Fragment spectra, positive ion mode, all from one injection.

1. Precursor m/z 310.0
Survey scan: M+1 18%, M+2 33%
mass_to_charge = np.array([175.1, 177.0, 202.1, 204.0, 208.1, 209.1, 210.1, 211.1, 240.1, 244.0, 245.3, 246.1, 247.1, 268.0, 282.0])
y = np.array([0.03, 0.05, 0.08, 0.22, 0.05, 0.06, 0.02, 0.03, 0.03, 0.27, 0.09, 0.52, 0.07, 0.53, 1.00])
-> Reads as inorganic or metal-containing ion. A better scan would help confirm this. Retention 56.5 min. Collision energy 35.

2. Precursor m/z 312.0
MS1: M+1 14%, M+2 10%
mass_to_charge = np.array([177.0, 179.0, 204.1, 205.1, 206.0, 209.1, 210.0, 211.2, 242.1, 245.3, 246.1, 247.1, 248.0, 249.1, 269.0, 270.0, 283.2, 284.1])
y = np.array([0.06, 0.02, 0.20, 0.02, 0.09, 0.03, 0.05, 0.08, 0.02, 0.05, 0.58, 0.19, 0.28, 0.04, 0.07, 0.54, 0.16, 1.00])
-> Reads as inorganic or metal-containing ion. A better scan would help confirm this. Retention 56.5 min. Collision energy 35.

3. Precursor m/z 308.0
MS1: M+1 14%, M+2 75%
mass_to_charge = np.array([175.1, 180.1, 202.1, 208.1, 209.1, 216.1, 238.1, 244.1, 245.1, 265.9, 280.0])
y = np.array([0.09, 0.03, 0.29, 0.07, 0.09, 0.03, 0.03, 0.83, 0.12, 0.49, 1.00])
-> Reads as inorganic or metal-containing ion. A better scan would help confirm this. Retention 56.5 min. Collision energy 35.

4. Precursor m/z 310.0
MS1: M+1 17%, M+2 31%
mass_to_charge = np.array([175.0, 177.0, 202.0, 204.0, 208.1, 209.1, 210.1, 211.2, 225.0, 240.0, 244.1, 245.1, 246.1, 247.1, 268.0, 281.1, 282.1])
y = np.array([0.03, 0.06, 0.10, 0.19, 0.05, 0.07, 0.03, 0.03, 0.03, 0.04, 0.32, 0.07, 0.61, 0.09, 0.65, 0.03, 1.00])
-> Reads as inorganic or metal-containing ion. A better scan would help confirm this. Retention 56.5 min. Collision energy 35.

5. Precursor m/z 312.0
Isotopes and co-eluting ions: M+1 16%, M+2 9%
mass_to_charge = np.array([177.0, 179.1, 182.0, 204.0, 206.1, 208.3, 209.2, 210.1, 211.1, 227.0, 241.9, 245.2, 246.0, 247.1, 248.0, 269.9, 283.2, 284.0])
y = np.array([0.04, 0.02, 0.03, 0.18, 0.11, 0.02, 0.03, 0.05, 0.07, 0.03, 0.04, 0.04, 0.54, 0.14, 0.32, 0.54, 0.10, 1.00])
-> Reads as inorganic or metal-containing ion. A better scan would help confirm this. Retention 56.5 min. Collision energy 35.

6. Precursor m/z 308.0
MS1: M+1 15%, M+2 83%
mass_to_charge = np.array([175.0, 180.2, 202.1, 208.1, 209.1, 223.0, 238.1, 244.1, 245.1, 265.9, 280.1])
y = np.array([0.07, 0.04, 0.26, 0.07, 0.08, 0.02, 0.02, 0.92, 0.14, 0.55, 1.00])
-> Reads as inorganic or metal-containing ion. A better scan would help confirm this. Retention 56.5 min. Collision energy 35.

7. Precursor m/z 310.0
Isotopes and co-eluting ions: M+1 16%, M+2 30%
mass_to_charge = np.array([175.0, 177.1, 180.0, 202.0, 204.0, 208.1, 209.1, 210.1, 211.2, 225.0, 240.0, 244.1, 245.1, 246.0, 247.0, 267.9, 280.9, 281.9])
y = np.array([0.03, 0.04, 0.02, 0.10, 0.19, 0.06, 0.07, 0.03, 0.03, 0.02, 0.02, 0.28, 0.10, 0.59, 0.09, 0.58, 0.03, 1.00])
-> Reads as inorganic or metal-containing ion. A better scan would help confirm this. Retention 56.5 min. Collision energy 35.

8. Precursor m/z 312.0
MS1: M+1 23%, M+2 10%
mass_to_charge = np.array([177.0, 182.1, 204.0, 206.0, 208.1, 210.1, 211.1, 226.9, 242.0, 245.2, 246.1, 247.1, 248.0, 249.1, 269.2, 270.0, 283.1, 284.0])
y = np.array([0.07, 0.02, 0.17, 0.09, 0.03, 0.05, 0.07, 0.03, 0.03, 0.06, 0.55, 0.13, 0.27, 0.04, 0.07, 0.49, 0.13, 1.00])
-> Reads as inorganic or metal-containing ion. A better scan would help confirm this. Retention 56.5 min. Collision energy 35.

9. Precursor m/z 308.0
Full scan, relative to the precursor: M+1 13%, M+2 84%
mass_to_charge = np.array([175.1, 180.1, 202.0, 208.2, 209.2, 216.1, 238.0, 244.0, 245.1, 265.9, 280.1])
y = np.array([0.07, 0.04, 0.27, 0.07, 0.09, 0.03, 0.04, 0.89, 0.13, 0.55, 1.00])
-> Reads as inorganic or metal-containing ion. A better scan would help confirm this. Retention 56.6 min. Collision energy 35.

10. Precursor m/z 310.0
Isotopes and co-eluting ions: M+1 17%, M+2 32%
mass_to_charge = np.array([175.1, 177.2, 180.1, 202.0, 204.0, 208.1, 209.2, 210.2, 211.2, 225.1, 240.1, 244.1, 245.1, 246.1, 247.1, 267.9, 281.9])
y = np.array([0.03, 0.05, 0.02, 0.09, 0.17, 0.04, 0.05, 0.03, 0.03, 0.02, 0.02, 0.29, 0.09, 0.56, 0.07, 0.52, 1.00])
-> Reads as inorganic or metal-containing ion. A better scan would help confirm this. Retention 56.6 min. Collision energy 35.

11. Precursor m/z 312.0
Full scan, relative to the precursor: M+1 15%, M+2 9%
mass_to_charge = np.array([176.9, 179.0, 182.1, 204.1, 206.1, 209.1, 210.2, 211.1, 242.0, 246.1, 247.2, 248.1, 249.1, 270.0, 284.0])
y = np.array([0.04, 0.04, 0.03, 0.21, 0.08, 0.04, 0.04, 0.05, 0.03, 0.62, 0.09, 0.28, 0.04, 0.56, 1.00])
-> Reads as inorganic or metal-containing ion. A better scan would help confirm this. Retention 56.6 min. Collision energy 35.

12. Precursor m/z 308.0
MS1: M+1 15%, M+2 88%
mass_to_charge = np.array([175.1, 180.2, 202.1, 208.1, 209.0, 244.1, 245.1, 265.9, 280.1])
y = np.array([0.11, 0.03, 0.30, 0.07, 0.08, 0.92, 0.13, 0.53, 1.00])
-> Reads as inorganic or metal-containing ion. A better scan would help confirm this. Retention 56.6 min. Collision energy 35.

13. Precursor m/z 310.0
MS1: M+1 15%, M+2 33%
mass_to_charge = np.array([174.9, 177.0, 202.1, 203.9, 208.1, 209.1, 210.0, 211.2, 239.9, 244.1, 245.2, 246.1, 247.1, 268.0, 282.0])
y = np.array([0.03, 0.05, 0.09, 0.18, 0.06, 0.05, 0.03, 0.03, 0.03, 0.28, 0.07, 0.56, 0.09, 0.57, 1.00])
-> Reads as inorganic or metal-containing ion. A better scan would help confirm this. Retention 56.6 min. Collision energy 35.

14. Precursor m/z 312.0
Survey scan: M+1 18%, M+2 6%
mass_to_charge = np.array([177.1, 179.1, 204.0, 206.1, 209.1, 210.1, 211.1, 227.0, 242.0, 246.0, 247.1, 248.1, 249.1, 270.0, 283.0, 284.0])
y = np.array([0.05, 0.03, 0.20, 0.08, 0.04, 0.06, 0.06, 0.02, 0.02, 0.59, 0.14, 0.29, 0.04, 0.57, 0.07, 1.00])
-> Reads as inorganic or metal-containing ion. A better scan would help confirm this. Retention 56.6 min. Collision energy 35.

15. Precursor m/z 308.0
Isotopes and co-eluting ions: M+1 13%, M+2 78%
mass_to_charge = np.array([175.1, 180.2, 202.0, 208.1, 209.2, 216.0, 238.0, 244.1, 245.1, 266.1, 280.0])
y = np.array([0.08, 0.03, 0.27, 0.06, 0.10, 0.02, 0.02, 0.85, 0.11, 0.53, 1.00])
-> Reads as inorganic or metal-containing ion. A better scan would help confirm this. Retention 56.6 min. Collision energy 35.

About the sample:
Study organism: Brassica oleracea var. capitata
Instrument: LTQ-FT (Thermo Fisher Scientific)
This injection: cultivar: Teruyoshi; tissue: leaf; organism: Brassica oleracea var. capitata
Dataset: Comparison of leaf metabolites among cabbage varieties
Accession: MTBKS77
